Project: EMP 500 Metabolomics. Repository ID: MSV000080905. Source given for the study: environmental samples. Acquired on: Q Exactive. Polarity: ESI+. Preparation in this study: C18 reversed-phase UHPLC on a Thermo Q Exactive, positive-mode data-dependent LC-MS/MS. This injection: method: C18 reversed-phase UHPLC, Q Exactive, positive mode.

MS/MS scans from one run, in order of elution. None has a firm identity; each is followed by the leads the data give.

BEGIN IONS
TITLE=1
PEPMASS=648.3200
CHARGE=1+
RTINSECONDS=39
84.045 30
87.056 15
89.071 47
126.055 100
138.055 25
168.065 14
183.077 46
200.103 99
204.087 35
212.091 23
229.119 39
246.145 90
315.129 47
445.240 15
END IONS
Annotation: Mass differences fit C8H13NO5 to 445.240. Small ions: 89.071 C3H9N2O+, 87.056 C3H7N2O+, 84.045 C4H6NO+. Often a marker: 84.045 (glutamate or glutamine fragment); isomers are possible.

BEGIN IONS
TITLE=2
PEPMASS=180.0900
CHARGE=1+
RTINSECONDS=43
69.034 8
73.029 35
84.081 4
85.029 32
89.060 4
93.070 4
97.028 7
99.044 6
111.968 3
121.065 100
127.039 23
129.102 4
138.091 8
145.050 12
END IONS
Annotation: No confident match or formula.

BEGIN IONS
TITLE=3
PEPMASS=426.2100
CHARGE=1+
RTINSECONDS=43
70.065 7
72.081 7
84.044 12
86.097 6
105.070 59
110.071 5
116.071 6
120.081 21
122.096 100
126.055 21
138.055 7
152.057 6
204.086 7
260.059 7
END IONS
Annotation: Small ions: 122.096 C8H12N+, 120.081 C8H10N+, 116.071 C5H10NO2+, 105.070 C8H9+, 86.097 C5H12N+, 84.044 C4H6NO+, 72.081 C4H10N+, 70.065 C4H8N+. Often a marker: 120.081 (phenylalanine immonium); isomers are possible. Candidate ion formulas, none certain: C21H32NO8+ (86% of fragment height).

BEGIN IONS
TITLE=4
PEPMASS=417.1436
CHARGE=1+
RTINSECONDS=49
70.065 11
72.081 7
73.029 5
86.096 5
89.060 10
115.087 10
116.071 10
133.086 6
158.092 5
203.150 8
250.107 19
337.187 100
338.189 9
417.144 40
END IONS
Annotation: Mass differences fit SO3 to 337.187. Small ions: 116.071 C5H10NO2+, 115.087 C5H11N2O+, 89.060 C4H9O2+, 86.096 C5H12N+, 73.029 C3H5O2+, 72.081 C4H10N+, 70.065 C4H8N+. Candidate ion formulas, none certain: C16H25N4O7S+ (92% of fragment height).

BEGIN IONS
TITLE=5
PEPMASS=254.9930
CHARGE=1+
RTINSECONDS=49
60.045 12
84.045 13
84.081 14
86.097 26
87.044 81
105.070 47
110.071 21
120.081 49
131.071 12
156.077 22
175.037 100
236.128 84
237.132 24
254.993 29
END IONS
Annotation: Mass differences fit SO3 to 175.037. Small ions: 60.045 C2H6NO+.

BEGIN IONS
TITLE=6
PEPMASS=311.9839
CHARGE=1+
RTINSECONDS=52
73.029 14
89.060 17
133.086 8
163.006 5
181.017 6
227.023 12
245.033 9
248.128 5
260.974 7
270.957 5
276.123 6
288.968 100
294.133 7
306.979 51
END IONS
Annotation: Small ions: 89.060 C4H9O2+, 73.029 C3H5O2+. Often a marker: 89.060 (polyethylene glycol unit); isomers are possible.

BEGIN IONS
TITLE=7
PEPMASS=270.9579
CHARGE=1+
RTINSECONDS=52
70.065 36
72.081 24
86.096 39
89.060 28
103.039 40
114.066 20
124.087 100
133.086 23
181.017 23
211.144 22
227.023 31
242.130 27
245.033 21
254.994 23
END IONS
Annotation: Small ions: 70.065 C4H8N+. Often a marker: 70.065 (proline immonium); isomers are possible.

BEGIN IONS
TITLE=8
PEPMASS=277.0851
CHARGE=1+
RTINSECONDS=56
85.028 31 C4H5O2+
86.097 24 C5H12N+
120.081 25 C8H10N+
121.065 81 C8H9O+
137.060 34 C8H9O2+
138.091 21 C8H12NO+
166.086 10 C9H12NO2+
180.102 48 C10H14NO2+ (loss of H3NO3S)
197.019 29
201.022 17 C8H9O4S+ (loss of C2H8N2O)
217.017 9 C8H9O5S+ (loss of C2H8N2)
218.048 20 C8H12NO4S+ (loss of C2H5NO)
234.043 16 C8H12NO5S+ (loss of C2H5N)
260.059 100 C10H14NO5S+ (loss of NH3)
END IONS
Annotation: Ion formula probably C10H17N2O5S+. Estimated probability 0.85.

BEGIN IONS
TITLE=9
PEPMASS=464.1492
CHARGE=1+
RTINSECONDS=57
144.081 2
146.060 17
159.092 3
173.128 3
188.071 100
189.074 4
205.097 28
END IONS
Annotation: Candidate ion formulas, none certain: C21H26N3O7S+ (100% of fragment height); C17H26N3O12+ (97% of fragment height).

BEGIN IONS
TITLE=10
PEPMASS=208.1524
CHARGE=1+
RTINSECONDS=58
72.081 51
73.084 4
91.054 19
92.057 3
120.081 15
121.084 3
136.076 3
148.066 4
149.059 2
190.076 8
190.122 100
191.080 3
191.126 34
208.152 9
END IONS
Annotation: C12H19N2O+; most likely C12H18N2O as [M+H]+. No structure assigned. Class: Benzene and substituted derivatives. What was isolated is the M+1 isotope of that ion. Estimated probability 0.93.

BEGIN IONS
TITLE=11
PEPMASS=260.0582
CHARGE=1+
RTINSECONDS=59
121.065 100 C8H9O+
122.068 3
138.091 21 C8H12NO+
180.102 39 C10H14NO2+ (loss of SO3)
201.021 18 C8H9O4S+ (loss of C2H5NO)
218.048 16 C8H12NO4S+ (loss of C2H2O)
260.058 33 precursor
END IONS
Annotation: Likely [4-(2-acetamidoethyl)phenyl] hydrogen sulfate, CC(=O)NCCc1ccc(OS(=O)(=O)O)cc1 (C10H13NO5S, [M+H]+). Class: Organic sulfuric acids and derivatives. Estimated probability 0.74.
Possible structures for C10H13NO5S [M+H]+ (probability): [4-(2-acetamidoethyl)phenyl] hydrogen sulfate, CC(=O)NCCc1ccc(OS(=O)(=O)O)cc1, p=0.74; something else, p=0.26

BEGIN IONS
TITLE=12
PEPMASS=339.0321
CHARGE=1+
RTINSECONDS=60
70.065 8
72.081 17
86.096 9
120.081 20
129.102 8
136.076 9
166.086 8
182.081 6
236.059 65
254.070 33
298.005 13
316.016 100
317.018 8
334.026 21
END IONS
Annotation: Small ions: 120.081 C8H10N+, 86.096 C5H12N+, 72.081 C4H10N+, 70.065 C4H8N+. Often a marker: 120.081 (phenylalanine immonium); isomers are possible.

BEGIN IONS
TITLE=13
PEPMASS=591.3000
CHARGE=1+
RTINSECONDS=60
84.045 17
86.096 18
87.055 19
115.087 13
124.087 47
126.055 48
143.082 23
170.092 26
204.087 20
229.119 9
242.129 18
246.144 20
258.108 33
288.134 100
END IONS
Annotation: Small ions: 143.082 C6H11N2O2+, 115.087 C5H11N2O+, 87.055 C3H7N2O+, 86.096 C5H12N+, 84.045 C4H6NO+. Often a marker: 86.096 (leucine or isoleucine immonium), 84.045 (glutamate or glutamine fragment); isomers are possible.

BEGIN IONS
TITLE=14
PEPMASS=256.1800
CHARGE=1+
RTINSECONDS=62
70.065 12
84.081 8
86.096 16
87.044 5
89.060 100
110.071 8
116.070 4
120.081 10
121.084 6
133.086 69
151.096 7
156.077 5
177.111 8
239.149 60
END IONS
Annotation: Small ions: 120.081 C8H10N+, 110.071 C5H8N3+, 86.096 C5H12N+, 84.081 C5H10N+, 70.065 C4H8N+. Often a marker: 86.096 (leucine or isoleucine immonium); isomers are possible.

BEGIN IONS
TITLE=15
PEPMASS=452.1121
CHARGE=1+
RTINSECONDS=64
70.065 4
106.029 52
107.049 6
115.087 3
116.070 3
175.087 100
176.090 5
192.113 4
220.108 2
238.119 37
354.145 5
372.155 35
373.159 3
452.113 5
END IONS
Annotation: Mass differences fit SO3 to 372.155. Candidate ion formulas, none certain: C19H22N3O8S+ (93% of fragment height).

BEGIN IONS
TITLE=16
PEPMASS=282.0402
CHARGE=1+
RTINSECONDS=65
70.065 8 C4H8N+
73.029 7 C3H5O2+
86.096 9
87.044 21 C4H7O2+
95.060 25
112.087 67
120.081 17 C8H10N+
124.087 27
138.102 7
166.086 9 C9H12NO2+
168.077 11
202.084 100 C10H13NNaO2+ (loss of SO3)
236.176 7
282.040 25 precursor
END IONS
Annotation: [M+Na]+ of C10H13NO5S; best candidate, uncertain: [4-(2-acetamidoethyl)phenyl] hydrogen sulfate, CC(=O)NCCc1ccc(OS(=O)(=O)O)cc1. Class: Organic sulfuric acids and derivatives. This ion alone may not settle the call. Estimated probability 0.65.

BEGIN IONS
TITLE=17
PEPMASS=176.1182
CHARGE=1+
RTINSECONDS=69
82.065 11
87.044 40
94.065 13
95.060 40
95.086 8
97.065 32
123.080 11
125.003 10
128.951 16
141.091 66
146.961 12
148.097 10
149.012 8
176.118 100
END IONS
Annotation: Ion formula probably C10H14N3+. This spectrum alone may not be enough to confirm it.

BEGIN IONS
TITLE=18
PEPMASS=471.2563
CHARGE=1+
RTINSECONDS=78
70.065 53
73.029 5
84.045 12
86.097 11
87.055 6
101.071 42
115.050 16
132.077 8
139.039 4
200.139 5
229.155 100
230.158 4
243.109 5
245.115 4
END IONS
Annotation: Small ions: 115.050 C4H7N2O2+, 101.071 C4H9N2O+, 87.055 C3H7N2O+, 86.097 C5H12N+, 84.045 C4H6NO+, 73.029 C3H5O2+, 70.065 C4H8N+. Often a marker: 70.065 (proline immonium); isomers are possible.

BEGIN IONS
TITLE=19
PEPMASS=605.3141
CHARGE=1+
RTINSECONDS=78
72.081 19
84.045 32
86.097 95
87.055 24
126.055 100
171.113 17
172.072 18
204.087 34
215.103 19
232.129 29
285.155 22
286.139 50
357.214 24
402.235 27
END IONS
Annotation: Mass differences fit C8H13NO5 to 402.235. Small ions: 87.055 C3H7N2O+, 86.097 C5H12N+, 84.045 C4H6NO+, 72.081 C4H10N+. Often a marker: 86.097 (leucine or isoleucine immonium), 84.045 (glutamate or glutamine fragment); isomers are possible.

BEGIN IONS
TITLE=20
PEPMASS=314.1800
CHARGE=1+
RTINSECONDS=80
70.065 28 C4H8N+
72.081 26 C4H10N+
86.096 24 C5H12N+
87.044 31 C4H7O2+
89.060 73 C4H9O2+
103.039 100 C4H7O3+
116.028 26
126.012 71
131.071 22 C6H11O3+
133.086 34 C6H13O3+
144.023 96
149.060 43 C9H9O2+
177.112 17 C8H17O4+
297.156 27
END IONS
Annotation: Ion formula probably C12H28NO8+. Estimated probability 0.68.

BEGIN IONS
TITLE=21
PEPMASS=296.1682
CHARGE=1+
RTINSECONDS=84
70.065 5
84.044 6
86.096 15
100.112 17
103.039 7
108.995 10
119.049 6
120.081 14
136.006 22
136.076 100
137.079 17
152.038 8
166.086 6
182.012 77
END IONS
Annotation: [M+H]+ of C15H22N2O4; a weak lead is H-Tyr-Leu-OH, CC(C)CC(NC(=O)C(N)Cc1ccc(O)cc1)C(=O)O or something close to it. What was isolated is the M+1 isotope of that ion. Estimated probability 0.55.

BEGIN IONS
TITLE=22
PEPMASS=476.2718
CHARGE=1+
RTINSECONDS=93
70.065 9 C4H8N+
72.081 93 C4H10N+
86.096 100 C5H12N+
89.060 15 C4H9O2+
102.055 10 C4H8NO2+
118.086 11 C5H12NO2+
133.086 9 C6H13O3+
157.134 18 C8H17N2O+
175.071 11 C6H11N2O4+
185.128 10 C9H17N2O2+
215.139 21 C10H19N2O3+
233.149 15 C10H21N2O4+
243.133 10 C11H19N2O4+
244.129 36 C10H18N3O4+
END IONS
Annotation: Ion formula probably C20H38N5O8+. Estimated probability 0.57.

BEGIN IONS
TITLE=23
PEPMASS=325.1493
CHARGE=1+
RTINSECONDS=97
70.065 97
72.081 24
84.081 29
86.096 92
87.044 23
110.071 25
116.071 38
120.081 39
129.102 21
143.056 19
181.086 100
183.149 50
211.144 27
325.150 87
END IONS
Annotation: Small ions: 120.081 C8H10N+, 116.071 C5H10NO2+, 87.044 C4H7O2+, 86.096 C5H12N+, 84.081 C5H10N+, 72.081 C4H10N+, 70.065 C4H8N+. Often a marker: 120.081 (phenylalanine immonium), 86.096 (leucine or isoleucine immonium), 84.081 (lysine or pipecolate immonium); isomers are possible.

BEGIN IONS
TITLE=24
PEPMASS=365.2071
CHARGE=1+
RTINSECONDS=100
60.081 9 C3H10N+
70.065 6 C4H8N+
85.028 7 C4H5O2+
86.060 100 C4H8NO+
86.096 13 C5H12N+
91.054 18 C7H7+
104.071 8 C4H10NO2+
116.071 5 C5H10NO2+
136.076 4 C8H10NO+
144.102 5 C7H14NO2+
157.134 5 C8H17N2O+
188.092 10 C8H14NO4+
222.113 11 C12H16NO3+
365.207 55 precursor
END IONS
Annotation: C19H29N2O5+; most likely C19H28N2O5 as [M+H]+. No structure assigned. Estimated probability 0.83.
Possible structures for C19H28N2O5 [M+H]+ (probability): C[N+](C)(C)CC(CC(=O)[O-])OC(=O)CCCNC(=O)Cc1ccccc1 (in silico), p=0.17; something else, p=0.83

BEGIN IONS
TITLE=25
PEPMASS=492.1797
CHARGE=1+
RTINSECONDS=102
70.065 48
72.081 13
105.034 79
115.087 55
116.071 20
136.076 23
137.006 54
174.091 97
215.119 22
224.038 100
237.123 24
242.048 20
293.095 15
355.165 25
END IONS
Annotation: Small ions: 116.071 C5H10NO2+, 115.087 C5H11N2O+, 72.081 C4H10N+, 70.065 C4H8N+. Often a marker: 70.065 (proline immonium); isomers are possible.

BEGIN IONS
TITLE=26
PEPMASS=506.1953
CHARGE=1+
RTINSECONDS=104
68.050 5 C4H6N+
70.065 100 C4H8N+
91.054 4
115.087 27 C5H11N2O+
116.071 5 C5H10NO2+
188.107 14 C12H14NO+
233.128 16 C13H17N2O2+
244.079 6 C14H14NOS+
251.139 7 C13H19N2O3+
261.105 3
290.084 4
307.110 13
369.181 6 C21H25N2O4+
370.144 3
END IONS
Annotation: Ion formula probably C24H32N3O7S+. This ion alone may not settle the call. Estimated probability 0.83.

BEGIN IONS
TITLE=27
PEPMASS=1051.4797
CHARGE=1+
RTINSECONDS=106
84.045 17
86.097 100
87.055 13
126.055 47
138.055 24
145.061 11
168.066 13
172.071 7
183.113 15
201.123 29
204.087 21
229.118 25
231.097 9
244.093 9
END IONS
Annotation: Small ions: 168.066 C8H10NO3+, 138.055 C7H8NO2+, 87.055 C3H7N2O+, 86.097 C5H12N+, 84.045 C4H6NO+. Often a marker: 86.097 (leucine or isoleucine immonium), 84.045 (glutamate or glutamine fragment); isomers are possible.

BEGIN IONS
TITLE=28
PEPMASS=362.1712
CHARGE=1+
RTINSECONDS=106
70.065 7 C4H8N+
72.081 13 C4H10N+
84.045 5 C4H6NO+
86.097 22 C5H12N+
116.071 11 C5H10NO2+
120.081 11 C8H10N+
126.055 6 C6H8NO2+
146.118 4 C7H16NO2+
185.165 4
189.087 3 C7H13N2O4+
191.082 6 C10H11N2O2+
219.150 4 C13H19N2O+
316.166 26 C17H22N3O3+ (loss of CH2O2)
362.171 100 precursor
END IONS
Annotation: Ion formula probably C18H24N3O5+. This ion alone may not settle the call. Estimated probability 0.59.

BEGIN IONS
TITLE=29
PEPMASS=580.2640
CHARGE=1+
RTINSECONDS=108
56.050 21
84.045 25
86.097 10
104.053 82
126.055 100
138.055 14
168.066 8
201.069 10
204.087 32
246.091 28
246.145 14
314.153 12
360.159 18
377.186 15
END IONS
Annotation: Mass differences fit C8H13NO5 to 377.186. Small ions: 86.097 C5H12N+, 84.045 C4H6NO+, 56.050 C3H6N+. Often a marker: 84.045 (glutamate or glutamine fragment); isomers are possible.
